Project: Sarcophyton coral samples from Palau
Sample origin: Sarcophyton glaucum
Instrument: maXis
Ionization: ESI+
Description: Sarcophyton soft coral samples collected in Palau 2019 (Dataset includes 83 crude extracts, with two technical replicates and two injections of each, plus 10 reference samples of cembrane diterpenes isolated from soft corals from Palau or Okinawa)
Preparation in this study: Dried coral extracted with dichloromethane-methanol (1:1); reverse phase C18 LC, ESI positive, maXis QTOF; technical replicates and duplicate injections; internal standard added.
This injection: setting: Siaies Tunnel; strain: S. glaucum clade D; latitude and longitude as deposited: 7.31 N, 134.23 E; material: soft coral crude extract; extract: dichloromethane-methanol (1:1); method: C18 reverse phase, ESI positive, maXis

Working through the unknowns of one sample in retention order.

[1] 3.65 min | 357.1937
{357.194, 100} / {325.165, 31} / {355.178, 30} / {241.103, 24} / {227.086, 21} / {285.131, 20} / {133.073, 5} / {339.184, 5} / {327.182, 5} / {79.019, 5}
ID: Mass differences fit CH2O to 327.182.

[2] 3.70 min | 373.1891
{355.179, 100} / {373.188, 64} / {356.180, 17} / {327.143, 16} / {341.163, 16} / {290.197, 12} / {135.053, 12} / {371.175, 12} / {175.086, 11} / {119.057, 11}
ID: Tentative formulas, best first: C17H30N2O5P+ (54% of fragment height). Mass differences fit CH4O to 341.163.

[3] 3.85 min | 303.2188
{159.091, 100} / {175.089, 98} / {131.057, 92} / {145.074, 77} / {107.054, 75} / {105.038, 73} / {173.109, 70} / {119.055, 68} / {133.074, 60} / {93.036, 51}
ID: By mass alone: 159.091 C10H11N2+. Commonly read as 159.091 (tryptophan immonium), though other structures fit.
